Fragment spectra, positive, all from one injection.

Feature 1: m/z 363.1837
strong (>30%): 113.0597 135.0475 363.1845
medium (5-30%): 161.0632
Formula candidates: C17H31O6S+, score 0.69. The first would be C17H30O6S as [M+H]+. If C17H31O6S+: fragment formulas: 161.0632 C7H13O2S+, 135.0475 C5H11O2S+, 113.0597 C6H9O2+. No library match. Retention 318 s.

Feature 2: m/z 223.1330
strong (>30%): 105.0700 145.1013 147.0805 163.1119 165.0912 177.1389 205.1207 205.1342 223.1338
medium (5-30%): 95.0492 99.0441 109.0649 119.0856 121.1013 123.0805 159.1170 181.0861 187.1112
Ion C13H19O3+, likely [M+H]+ of C13H18O3; structure open. Retention 301 s.
Peak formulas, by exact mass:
  m/z 95.0492 C6H7O+
  m/z 99.0441 C5H7O2+
  m/z 105.0700 C8H9+
  m/z 109.0649 C7H9O+
  m/z 119.0856 C9H11+
  m/z 121.1013 C9H13+
  m/z 123.0805 C8H11O+
  m/z 145.1013 C11H13+
  m/z 147.0805 C10H11O+
  m/z 159.1170 C12H15+
  m/z 163.1119 C11H15O+
  m/z 165.0912 C10H13O2+
  m/z 181.0861 C10H13O3+
  m/z 187.1112 C13H15O+
  m/z 223.1338 C13H19O3+ (precursor)

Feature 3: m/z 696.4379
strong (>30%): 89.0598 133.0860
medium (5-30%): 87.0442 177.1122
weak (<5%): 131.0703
Likely HO-PEG15-OH, OCCOCCOCCOCCOCCOCCOCCOCCOCCOCCOCCOCCOCCOCCOCCO (C30H62O16, [M+NH4]+). Class: Organooxygen compounds. Retention 297 s.
Structure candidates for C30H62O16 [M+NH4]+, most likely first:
  HO-PEG15-OH, OCCOCCOCCOCCOCCOCCOCCOCCOCCOCCOCCOCCOCCOCCOCCO: 0.89
  other: 0.11
Peak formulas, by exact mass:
  m/z 87.0442 C4H7O2+
  m/z 89.0598 C4H9O2+ (*CCOCCO)
  m/z 131.0703 C6H11O3+
  m/z 133.0860 C6H13O3+ (*CCOCCOCCO)
  m/z 177.1122 C8H17O4+ (*CCOCCOCCOCCO)

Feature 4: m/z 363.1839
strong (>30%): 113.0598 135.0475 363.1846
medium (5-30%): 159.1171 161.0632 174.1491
By mass alone: 159.1171 C12H15+, 113.0598 C6H9O2+. Formula candidates: C18H27N4O2S+, score 0.48. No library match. Retention 306 s.

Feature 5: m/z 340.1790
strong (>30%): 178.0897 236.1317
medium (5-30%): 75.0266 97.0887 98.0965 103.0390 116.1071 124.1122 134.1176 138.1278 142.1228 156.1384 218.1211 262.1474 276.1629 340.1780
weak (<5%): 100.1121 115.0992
Best ion formula, uncertain: C14H30NO6S+. This ion alone may not settle the call. Retention 275 s.
Peak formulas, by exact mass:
  m/z 75.0266 C3H7S+
  m/z 98.0965 C6H12N+
  m/z 100.1121 C6H14N+
  m/z 103.0390 C4H7O3+
  m/z 116.1071 C6H14NO+
  m/z 124.1122 C8H14N+
  m/z 134.1176 C6H16NO2+
  m/z 138.1278 C9H16N+
  m/z 142.1228 C8H16NO+
  m/z 156.1384 C9H18NO+
  m/z 178.0897 C7H16NO2S+
  m/z 218.1211 C10H20NO2S+
  m/z 236.1317 C10H22NO3S+
  m/z 262.1474 C12H24NO3S+
  m/z 276.1629 C13H26NO3S+
  m/z 340.1780 C14H30NO6S+ (precursor)

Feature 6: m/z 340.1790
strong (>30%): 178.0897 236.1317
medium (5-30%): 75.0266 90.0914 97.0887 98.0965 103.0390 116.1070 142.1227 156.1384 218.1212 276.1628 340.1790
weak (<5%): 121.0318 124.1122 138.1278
Best ion formula, uncertain: C14H30NO6S+. This ion alone may not settle the call. Retention 286 s.
Peak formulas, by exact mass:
  m/z 75.0266 C3H7S+
  m/z 90.0914 C4H12NO+
  m/z 98.0965 C6H12N+
  m/z 103.0390 C4H7O3+
  m/z 116.1070 C6H14NO+
  m/z 121.0318 C4H9O2S+
  m/z 124.1122 C8H14N+
  m/z 138.1278 C9H16N+
  m/z 142.1227 C8H16NO+
  m/z 156.1384 C9H18NO+
  m/z 178.0897 C7H16NO2S+
  m/z 218.1212 C10H20NO2S+
  m/z 236.1317 C10H22NO3S+
  m/z 276.1628 C13H26NO3S+
  m/z 340.1790 C14H30NO6S+ (precursor)

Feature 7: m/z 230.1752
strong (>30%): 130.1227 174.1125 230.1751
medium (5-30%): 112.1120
Likely Icaridin, CCC(C)OC(=O)N1CCCCC1CCO (C12H23NO3, [M+H]+). Class: Piperidines. Retention 276 s.
Structure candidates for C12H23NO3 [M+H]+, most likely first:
  Icaridin, CCC(C)OC(=O)N1CCCCC1CCO: 0.81
  other: 0.19
Peak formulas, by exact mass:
  m/z 112.1120 C7H14N+
  m/z 130.1227 C7H16NO+ (*N1CCCCC1CCO)
  m/z 174.1125 C8H16NO3+ (*OC(=O)N1CCCCC1CCO)
  m/z 230.1751 C12H24NO3+ (precursor)

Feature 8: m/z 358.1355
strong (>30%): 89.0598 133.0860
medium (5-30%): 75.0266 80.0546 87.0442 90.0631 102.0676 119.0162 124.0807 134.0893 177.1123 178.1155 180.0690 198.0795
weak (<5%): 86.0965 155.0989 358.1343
By mass alone: 133.0860 C6H13O3+, 89.0598 C4H9O2+, 87.0442 C4H7O2+. Possible markers: 133.0860 (polyethylene glycol unit), 89.0598 (polyethylene glycol unit). No formula scored well. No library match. Retention 294 s.

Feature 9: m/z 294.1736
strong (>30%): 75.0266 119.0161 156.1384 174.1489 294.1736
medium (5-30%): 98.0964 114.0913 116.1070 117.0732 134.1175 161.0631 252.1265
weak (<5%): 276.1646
Best ion formula, uncertain: C13H28NO4S+. Retention 284 s.
Peak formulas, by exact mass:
  m/z 75.0266 C3H7S+
  m/z 98.0964 C6H12N+
  m/z 114.0913 C6H12NO+
  m/z 116.1070 C6H14NO+
  m/z 117.0732 C6H13S+
  m/z 119.0161 C4H7O2S+
  m/z 134.1175 C6H16NO2+
  m/z 156.1384 C9H18NO+
  m/z 161.0631 C7H13O2S+
  m/z 174.1489 C9H20NO2+
  m/z 252.1265 C10H22NO4S+
  m/z 294.1736 C13H28NO4S+ (precursor)

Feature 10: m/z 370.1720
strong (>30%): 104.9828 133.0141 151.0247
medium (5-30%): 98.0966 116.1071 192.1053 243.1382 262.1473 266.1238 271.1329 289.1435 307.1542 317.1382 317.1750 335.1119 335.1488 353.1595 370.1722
By mass alone: 116.1071 C6H14NO+, 98.0966 C6H12N+. No formula scored well. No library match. Retention 311 s.

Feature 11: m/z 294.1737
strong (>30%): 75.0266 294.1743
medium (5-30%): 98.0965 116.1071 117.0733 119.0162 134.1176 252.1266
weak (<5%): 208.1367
Best ion formula, uncertain: C13H28NO4S+. Retention 272 s.
Peak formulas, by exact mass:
  m/z 75.0266 C3H7S+
  m/z 98.0965 C6H12N+
  m/z 116.1071 C6H14NO+
  m/z 117.0733 C6H13S+
  m/z 119.0162 C4H7O2S+
  m/z 134.1176 C6H16NO2+
  m/z 208.1367 C9H22NO2S+
  m/z 252.1266 C10H22NO4S+
  m/z 294.1743 C13H28NO4S+ (precursor)

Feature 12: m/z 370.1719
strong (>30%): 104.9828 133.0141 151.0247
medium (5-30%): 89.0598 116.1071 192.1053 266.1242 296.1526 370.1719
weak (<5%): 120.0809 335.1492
By mass alone: 116.1071 C6H14NO+, 89.0598 C4H9O2+. Formula candidates: C15H32NO5S2+, score 0.15. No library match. Retention 299 s.

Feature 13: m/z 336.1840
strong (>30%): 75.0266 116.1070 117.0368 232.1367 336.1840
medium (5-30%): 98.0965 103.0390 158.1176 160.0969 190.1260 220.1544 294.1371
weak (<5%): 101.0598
Best ion formula, uncertain: C15H30NO5S+. Retention 317 s.
Peak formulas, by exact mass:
  m/z 75.0266 C3H7S+
  m/z 98.0965 C6H12N+
  m/z 101.0598 C5H9O2+
  m/z 103.0390 C4H7O3+
  m/z 116.1070 C6H14NO+
  m/z 117.0368 C5H9OS+
  m/z 158.1176 C8H16NO2+
  m/z 160.0969 C7H14NO3+
  m/z 190.1260 C9H20NOS+
  m/z 220.1544 C10H22NO4+
  m/z 232.1367 C11H22NO2S+
  m/z 294.1371 C12H24NO5S+
  m/z 336.1840 C15H30NO5S+ (precursor)

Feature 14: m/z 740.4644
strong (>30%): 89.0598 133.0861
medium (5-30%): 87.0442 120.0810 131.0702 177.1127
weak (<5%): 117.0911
Likely HO-PEG16-OH, OCCOCCOCCOCCOCCOCCOCCOCCOCCOCCOCCOCCOCCOCCOCCOCCO (C32H66O17, [M+NH4]+). Class: Organooxygen compounds. Retention 305 s.
Structure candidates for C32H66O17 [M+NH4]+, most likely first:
  HO-PEG16-OH, OCCOCCOCCOCCOCCOCCOCCOCCOCCOCCOCCOCCOCCOCCOCCOCCO: 0.82
  other: 0.18
Peak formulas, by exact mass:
  m/z 87.0442 C4H7O2+
  m/z 89.0598 C4H9O2+ (*CCOCCO)
  m/z 117.0911 C6H13O2+
  m/z 131.0702 C6H11O3+
  m/z 133.0861 C6H13O3+ (*CCOCCOCCO)
  m/z 177.1127 C8H17O4+ (*CCOCCOCCOCCO)

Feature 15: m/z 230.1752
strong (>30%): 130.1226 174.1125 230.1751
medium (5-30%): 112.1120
Likely Icaridin, CCC(C)OC(=O)N1CCCCC1CCO (C12H23NO3, [M+H]+). Retention 270 s.
Structure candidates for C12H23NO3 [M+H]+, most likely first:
  Icaridin, CCC(C)OC(=O)N1CCCCC1CCO: 0.81
  other: 0.19
Peak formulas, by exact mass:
  m/z 112.1120 C7H14N+
  m/z 130.1226 C7H16NO+ (*N1CCCCC1CCO)
  m/z 174.1125 C8H16NO3+ (*OC(=O)N1CCCCC1CCO)
  m/z 230.1751 C12H24NO3+ (precursor)

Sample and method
Source given for the study: environmental samples
Mass spectrometer: Q Exactive
Study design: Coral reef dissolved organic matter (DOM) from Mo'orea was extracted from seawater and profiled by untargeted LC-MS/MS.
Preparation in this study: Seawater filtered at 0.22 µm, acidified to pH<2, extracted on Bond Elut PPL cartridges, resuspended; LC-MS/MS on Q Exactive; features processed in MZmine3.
Method: Q Exactive LC-MS/MS, PPL extract
Material: seawater DOM (PPL extract)
Setting: coral reef, Mo'orea
Project: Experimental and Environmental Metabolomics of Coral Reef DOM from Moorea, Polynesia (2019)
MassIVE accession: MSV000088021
